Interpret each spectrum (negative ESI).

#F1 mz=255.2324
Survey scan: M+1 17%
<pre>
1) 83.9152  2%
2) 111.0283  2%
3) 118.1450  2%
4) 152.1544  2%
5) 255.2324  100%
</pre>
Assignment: Composition C16H31O2-; not identified further. It comes off at 16.5 min. CE 35.

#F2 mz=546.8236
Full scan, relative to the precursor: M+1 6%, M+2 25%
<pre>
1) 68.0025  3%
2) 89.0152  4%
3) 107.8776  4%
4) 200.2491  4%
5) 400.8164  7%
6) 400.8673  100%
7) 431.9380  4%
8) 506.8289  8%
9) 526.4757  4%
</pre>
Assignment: Reads as inorganic or metal-containing ion. (p = 0.80). It comes off at 16.6 min. CE 35.

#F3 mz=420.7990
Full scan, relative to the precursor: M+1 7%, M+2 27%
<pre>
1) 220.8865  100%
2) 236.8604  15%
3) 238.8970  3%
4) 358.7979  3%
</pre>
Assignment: Reads as inorganic or metal-containing ion. (p = 0.80). It comes off at 17.1 min. CE 35.

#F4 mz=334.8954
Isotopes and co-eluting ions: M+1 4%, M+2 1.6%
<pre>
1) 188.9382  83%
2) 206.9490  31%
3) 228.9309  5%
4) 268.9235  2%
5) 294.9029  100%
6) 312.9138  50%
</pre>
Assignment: Reads as inorganic or metal-containing ion. (p = 0.80). It comes off at 16.7 min. CE 35.

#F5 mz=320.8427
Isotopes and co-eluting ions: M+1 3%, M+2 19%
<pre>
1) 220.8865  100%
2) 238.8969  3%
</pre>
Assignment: Reads as inorganic or metal-containing ion. (p = 0.80). It comes off at 17.1 min. CE 35.

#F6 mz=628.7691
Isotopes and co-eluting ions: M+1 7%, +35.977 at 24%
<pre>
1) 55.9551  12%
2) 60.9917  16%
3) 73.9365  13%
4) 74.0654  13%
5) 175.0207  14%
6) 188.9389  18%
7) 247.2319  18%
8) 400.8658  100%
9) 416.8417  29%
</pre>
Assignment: Reads as inorganic or metal-containing ion. (p = 0.80). It comes off at 16.8 min. CE 35.

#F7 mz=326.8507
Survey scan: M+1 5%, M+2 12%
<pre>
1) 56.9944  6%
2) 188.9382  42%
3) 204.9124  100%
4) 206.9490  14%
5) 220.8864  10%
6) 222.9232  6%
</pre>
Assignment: Reads as inorganic or metal-containing ion. (p = 0.80). It comes off at 16.8 min. CE 35.

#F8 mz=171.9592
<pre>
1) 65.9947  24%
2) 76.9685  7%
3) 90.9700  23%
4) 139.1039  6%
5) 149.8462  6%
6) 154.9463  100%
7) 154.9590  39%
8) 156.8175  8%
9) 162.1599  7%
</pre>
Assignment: Reads as inorganic or metal-containing ion. A better scan would help confirm this. (p = 0.78). It comes off at 16.7 min. CE 35.

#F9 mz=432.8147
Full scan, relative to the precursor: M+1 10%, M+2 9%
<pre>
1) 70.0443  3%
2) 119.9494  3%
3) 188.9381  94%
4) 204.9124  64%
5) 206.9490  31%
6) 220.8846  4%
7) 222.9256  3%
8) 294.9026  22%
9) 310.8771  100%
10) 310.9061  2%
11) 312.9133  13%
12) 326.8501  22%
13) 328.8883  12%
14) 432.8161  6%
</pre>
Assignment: Reads as inorganic or metal-containing ion. (p = 0.80). It comes off at 16.8 min. CE 35.

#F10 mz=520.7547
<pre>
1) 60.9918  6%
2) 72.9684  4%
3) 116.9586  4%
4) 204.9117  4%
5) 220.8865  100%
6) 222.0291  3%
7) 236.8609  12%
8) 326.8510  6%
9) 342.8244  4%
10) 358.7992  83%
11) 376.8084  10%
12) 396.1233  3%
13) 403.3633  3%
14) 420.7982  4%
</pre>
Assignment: Reads as inorganic or metal-containing ion. (p = 0.80). It comes off at 17.2 min. CE 35.

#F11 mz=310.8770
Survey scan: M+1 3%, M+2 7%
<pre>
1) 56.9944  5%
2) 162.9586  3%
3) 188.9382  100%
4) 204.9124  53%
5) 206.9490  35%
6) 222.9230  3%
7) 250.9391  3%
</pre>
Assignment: Reads as inorganic or metal-containing ion. (p = 0.80). It comes off at 16.8 min. CE 35.

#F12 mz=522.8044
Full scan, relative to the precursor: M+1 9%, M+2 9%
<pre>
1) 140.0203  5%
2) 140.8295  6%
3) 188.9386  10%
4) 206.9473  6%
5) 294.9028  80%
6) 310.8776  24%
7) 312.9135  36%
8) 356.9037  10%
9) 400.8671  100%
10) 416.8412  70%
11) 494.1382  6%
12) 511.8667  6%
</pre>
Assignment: Reads as inorganic or metal-containing ion. (p = 0.80). It comes off at 16.7 min. CE 35.

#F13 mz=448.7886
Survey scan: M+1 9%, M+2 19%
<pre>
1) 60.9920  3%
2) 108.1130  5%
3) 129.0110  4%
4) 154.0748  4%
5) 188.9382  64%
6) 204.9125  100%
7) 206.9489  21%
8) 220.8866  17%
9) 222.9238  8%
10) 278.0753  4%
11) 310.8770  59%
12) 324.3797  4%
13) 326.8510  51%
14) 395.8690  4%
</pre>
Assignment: Reads as inorganic or metal-containing ion. (p = 0.80). It comes off at 16.9 min. CE 35.

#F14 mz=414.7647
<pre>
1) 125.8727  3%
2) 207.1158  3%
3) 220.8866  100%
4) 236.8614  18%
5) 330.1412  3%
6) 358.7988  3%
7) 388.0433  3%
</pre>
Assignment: Reads as inorganic or metal-containing ion. (p = 0.80). It comes off at 17.3 min. CE 35.

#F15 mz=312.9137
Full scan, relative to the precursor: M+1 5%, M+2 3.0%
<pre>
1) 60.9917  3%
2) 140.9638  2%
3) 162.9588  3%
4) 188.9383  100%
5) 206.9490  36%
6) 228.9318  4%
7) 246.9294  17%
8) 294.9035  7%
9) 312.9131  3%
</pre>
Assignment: Reads as inorganic or metal-containing ion. (p = 0.80). It comes off at 16.5 min. CE 35.

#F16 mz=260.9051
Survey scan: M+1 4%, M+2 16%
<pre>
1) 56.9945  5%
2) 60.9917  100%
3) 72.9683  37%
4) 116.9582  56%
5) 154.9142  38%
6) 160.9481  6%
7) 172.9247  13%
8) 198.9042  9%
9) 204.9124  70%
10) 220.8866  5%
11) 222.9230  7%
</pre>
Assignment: Reads as inorganic or metal-containing ion. (p = 0.80). It comes off at 17.0 min. CE 35.

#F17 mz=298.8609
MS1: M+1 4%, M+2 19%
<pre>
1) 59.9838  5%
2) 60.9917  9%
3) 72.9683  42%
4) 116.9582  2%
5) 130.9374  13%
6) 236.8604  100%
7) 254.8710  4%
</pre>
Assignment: Reads as inorganic or metal-containing ion. (p = 0.80). It comes off at 17.2 min. CE 35.

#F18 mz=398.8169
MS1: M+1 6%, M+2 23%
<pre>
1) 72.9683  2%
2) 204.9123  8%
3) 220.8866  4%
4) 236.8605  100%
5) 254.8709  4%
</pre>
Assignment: Reads as inorganic or metal-containing ion. (p = 0.80). It comes off at 17.1 min. CE 35.

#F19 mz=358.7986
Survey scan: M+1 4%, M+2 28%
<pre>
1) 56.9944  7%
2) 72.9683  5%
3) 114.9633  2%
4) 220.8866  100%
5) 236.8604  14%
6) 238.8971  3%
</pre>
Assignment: Reads as inorganic or metal-containing ion. (p = 0.80). It comes off at 17.0 min. CE 35.

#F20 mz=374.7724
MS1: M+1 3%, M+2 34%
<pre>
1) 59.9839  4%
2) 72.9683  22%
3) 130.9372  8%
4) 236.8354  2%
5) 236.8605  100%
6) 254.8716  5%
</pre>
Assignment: Reads as inorganic or metal-containing ion. (p = 0.80). It comes off at 17.1 min. CE 35.

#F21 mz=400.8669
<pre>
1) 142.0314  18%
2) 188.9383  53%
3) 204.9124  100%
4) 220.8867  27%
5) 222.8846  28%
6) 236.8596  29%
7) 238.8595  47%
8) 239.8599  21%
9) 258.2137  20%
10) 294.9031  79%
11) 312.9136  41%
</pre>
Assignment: Reads as inorganic or metal-containing ion. (p = 0.80). It comes off at 16.8 min. CE 35.

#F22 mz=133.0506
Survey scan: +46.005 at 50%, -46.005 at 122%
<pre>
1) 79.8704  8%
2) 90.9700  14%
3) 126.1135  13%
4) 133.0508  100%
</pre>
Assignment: Tentative composition C5H9O4-. It comes off at 17.0 min. CE 35.

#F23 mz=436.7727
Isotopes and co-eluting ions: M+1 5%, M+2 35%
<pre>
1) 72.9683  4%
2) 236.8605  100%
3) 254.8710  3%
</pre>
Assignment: Reads as inorganic or metal-containing ion. A better scan would help confirm this. (p = 0.78). It comes off at 17.1 min. CE 35.

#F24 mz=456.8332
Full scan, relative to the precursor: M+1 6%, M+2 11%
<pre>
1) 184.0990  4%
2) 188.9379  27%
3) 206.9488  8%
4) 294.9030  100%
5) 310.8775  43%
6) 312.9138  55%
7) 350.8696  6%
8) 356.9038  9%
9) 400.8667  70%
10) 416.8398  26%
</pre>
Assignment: Reads as inorganic or metal-containing ion. (p = 0.80). It comes off at 16.7 min. CE 35.

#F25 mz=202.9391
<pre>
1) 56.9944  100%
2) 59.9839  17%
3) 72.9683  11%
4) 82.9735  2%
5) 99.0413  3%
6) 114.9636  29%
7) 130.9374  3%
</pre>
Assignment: Reads as inorganic or metal-containing ion. A better scan would help confirm this. (p = 0.78). It comes off at 17.0 min. CE 35.

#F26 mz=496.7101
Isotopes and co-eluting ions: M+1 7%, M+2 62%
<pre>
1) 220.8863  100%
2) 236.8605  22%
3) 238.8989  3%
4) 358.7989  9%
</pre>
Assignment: Reads as inorganic or metal-containing ion. (p = 0.80). It comes off at 17.2 min. CE 35.

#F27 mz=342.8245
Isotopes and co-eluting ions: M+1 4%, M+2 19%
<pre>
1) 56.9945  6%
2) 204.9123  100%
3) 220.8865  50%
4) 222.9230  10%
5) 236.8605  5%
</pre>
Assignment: Reads as inorganic or metal-containing ion. (p = 0.80). It comes off at 17.0 min. CE 35.

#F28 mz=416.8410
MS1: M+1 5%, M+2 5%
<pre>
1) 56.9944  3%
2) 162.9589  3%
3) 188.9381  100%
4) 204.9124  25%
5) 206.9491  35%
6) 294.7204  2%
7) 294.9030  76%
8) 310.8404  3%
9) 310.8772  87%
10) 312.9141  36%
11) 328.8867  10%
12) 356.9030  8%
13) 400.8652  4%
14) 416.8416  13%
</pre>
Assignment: Reads as inorganic or metal-containing ion. (p = 0.80). It comes off at 16.7 min. CE 35.

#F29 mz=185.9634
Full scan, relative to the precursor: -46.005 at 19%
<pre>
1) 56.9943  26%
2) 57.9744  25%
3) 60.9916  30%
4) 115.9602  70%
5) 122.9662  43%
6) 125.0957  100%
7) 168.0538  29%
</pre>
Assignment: Reads as inorganic or metal-containing ion. A better scan would help confirm this. (p = 0.78). It comes off at 16.9 min. CE 35.

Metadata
Organism: Mus musculus
Instrument: Thermo Q Exactive Orbitrap
Time: embryonic day 18
Health: diabetic pregnancy (hyperglycemic)
Genotype: Akita diabetic dam
Treatment: 13C-glucose infusion of dam for 3 hours
Material: fetal brain
Dataset: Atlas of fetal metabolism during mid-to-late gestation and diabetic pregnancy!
